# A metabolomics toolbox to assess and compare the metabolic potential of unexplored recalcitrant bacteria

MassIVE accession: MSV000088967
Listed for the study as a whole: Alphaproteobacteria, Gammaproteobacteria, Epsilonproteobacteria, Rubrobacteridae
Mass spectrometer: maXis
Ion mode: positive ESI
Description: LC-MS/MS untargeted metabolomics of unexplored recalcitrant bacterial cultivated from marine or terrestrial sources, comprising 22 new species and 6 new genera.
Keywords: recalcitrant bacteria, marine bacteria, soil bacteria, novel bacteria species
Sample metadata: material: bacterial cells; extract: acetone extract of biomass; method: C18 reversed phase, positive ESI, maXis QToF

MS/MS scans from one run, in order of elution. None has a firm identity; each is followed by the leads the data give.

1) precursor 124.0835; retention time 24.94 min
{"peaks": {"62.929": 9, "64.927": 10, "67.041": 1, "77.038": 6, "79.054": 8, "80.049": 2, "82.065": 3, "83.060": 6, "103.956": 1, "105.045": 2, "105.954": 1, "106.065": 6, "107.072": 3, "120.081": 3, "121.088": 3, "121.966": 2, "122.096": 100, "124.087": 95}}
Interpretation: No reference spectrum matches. Formula: undetermined.

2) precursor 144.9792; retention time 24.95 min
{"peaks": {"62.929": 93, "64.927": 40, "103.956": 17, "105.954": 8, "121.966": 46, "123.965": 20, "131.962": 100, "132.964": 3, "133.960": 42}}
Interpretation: Reads as inorganic or metal-containing ion.

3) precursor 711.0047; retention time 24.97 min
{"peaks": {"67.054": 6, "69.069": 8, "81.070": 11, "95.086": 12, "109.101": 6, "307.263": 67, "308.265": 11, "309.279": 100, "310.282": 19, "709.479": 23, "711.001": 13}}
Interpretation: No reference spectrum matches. Formula: undetermined. Low-mass fragments fit 109.101 C8H13+, 95.086 C7H11+, 81.070 C6H9+, 69.069 C5H9+, 67.054 C5H7+.

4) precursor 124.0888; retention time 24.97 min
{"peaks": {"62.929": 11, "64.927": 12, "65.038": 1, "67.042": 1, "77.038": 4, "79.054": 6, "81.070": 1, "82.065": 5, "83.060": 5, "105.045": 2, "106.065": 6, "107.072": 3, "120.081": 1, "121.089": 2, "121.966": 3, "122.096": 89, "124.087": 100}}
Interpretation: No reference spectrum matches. Formula: undetermined. Low-mass fragments fit 79.054 C6H7+.

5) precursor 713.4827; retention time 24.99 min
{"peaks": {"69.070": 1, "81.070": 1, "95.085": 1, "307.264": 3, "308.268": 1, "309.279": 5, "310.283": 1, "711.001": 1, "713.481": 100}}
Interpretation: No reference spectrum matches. Formula: undetermined. Low-mass fragments fit 95.085 C7H11+, 81.070 C6H9+, 69.070 C5H9+.

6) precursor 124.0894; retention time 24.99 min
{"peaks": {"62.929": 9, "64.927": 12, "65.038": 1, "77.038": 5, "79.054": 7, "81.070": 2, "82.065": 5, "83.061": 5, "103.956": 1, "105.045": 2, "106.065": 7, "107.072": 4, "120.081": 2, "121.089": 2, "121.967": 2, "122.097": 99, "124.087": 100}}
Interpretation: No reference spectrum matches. Formula: undetermined. Low-mass fragments fit 79.054 C6H7+.

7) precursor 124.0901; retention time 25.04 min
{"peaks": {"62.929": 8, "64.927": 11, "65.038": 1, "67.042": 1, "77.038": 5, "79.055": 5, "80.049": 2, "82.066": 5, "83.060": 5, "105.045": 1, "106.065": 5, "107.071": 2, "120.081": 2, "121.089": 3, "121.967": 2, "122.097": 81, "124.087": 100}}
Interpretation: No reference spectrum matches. Formula: undetermined. Low-mass fragments fit 79.055 C6H7+.

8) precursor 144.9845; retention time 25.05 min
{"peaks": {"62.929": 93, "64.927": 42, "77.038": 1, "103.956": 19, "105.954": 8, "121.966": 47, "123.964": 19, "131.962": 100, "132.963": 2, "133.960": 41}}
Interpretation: Reads as inorganic or metal-containing ion.

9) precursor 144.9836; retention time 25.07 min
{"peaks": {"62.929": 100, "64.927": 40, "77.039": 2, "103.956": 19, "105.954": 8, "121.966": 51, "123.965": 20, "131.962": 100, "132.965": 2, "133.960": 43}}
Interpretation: Reads as inorganic or metal-containing ion.

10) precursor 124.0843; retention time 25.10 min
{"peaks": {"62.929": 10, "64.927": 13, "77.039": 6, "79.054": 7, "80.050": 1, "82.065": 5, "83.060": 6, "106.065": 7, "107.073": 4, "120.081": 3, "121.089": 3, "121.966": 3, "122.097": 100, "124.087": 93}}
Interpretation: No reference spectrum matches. Formula: undetermined.

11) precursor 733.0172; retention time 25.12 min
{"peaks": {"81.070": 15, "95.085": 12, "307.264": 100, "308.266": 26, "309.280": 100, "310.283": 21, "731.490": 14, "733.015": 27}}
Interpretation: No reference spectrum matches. Formula: undetermined. Low-mass fragments fit 95.085 C7H11+, 81.070 C6H9+.

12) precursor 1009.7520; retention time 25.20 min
{"peaks": {"310.284": 1, "727.495": 1, "728.499": 1, "799.514": [1, "C41H76NaO13+"], "813.532": [1, "C42H78NaO13+"], "1009.751": [100, "C56H106NaO13+ (precursor)"]}}
Interpretation: C56H106NaO13+; most likely C56H106O13 as [M+Na]+. No structure assigned. A better scan would help confirm this.
Structure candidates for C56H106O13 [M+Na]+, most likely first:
CCCCCCCCC=CCCCCCCCC(=O)OCCOCCOCCOCCOCCOCCOCCOCCOCCOCCOC(=O)CCCCCCCC=CCCCCCCCC (in silico): 13%
other: 87%

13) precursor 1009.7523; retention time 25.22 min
{"peaks": {"309.279": [1, "C20H37O2+"], "310.283": 1, "727.496": 2, "728.498": 1, "799.518": [1, "C41H76NaO13+"], "1009.752": [100, "C56H106NaO13+ (precursor)"]}}
Interpretation: C56H106NaO13+; most likely C56H106O13 as [M+Na]+. No structure assigned.
Structure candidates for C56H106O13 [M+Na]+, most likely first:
CCCCCCCCC=CCCCCCCCC(=O)OCCOCCOCCOCCOCCOCCOCCOCCOCCOCCOC(=O)CCCCCCCC=CCCCCCCCC (in silico): 20%
other: 80%

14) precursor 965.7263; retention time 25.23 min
{"peaks": {"309.279": [1, "C20H37O2+"], "683.469": [1, "C36H68NaO10+"], "755.488": [1, "C39H72NaO12+"], "965.727": [100, "C54H102NaO12+ (precursor)"]}}
Interpretation: Likely CCCCCCCCC=CCCCCCCCC(=O)OCCOCCOCCOCCOCCOCCOCCOCCOCCOC(=O)CCCCCCCC=CCCCCCCCC or a close isomer (C54H102O12, [M+Na]+).
Structure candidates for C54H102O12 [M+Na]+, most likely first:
CCCCCCCCC=CCCCCCCCC(=O)OCCOCCOCCOCCOCCOCCOCCOCCOCCOC(=O)CCCCCCCC=CCCCCCCCC: 72%
other: 28%

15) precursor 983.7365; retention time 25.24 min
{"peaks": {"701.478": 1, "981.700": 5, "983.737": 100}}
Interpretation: Ion formula probably C54H104NaO13+. This ion alone may not settle the call.

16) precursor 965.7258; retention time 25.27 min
{"peaks": {"309.280": [1, "C20H37O2+"], "310.284": 1, "683.471": 1, "755.492": [1, "C39H72NaO12+"], "965.727": [100, "C54H102NaO12+ (precursor)"]}}
Interpretation: Likely CCCCCCCCC=CCCCCCCCC(=O)OCCOCCOCCOCCOCCOCCOCCOCCOCCOC(=O)CCCCCCCC=CCCCCCCCC or a close isomer (C54H102O12, [M+Na]+).
Structure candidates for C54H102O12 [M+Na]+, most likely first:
CCCCCCCCC=CCCCCCCCC(=O)OCCOCCOCCOCCOCCOCCOCCOCCOCCOC(=O)CCCCCCCC=CCCCCCCCC: 72%
other: 28%

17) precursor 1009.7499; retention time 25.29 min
{"peaks": {"309.279": [1, "C20H37O2+"], "310.283": 1, "727.497": 2, "728.499": 1, "799.517": [1, "C41H76NaO13+"], "1009.752": [100, "C56H106NaO13+ (precursor)"]}}
Interpretation: C56H106NaO13+; most likely C56H106O13 as [M+Na]+. No structure assigned.
Structure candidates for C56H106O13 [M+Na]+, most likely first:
CCCCCCCCC=CCCCCCCCC(=O)OCCOCCOCCOCCOCCOCCOCCOCCOCCOCCOC(=O)CCCCCCCC=CCCCCCCCC (in silico): 20%
other: 80%

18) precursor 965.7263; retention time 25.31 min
{"peaks": {"310.283": 1, "683.469": 1, "755.490": [1, "C39H72NaO12+"], "965.725": [100, "C54H102NaO12+ (precursor)"]}}
Interpretation: [M+Na]+ of C54H102O12; a weak lead is CCCCCCCCC=CCCCCCCCC(=O)OCCOCCOCCOCCOCCOCCOCCOCCOCCOC(=O)CCCCCCCC=CCCCCCCCC or something close to it. A better scan would help confirm this.
Structure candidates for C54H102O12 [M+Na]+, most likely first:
CCCCCCCCC=CCCCCCCCC(=O)OCCOCCOCCOCCOCCOCCOCCOCCOCCOC(=O)CCCCCCCC=CCCCCCCCC: 67%
other: 33%

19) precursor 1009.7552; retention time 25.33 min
{"peaks": {"309.280": [1, "C20H37O2+"], "310.282": 1, "727.496": 2, "728.500": 1, "799.517": [1, "C41H76NaO13+"], "1009.751": [100, "C56H106NaO13+ (precursor)"]}}
Interpretation: C56H106NaO13+; most likely C56H106O13 as [M+Na]+. No structure assigned.
Structure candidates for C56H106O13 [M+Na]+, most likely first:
CCCCCCCCC=CCCCCCCCC(=O)OCCOCCOCCOCCOCCOCCOCCOCCOCCOCCOC(=O)CCCCCCCC=CCCCCCCCC (in silico): 20%
other: 80%
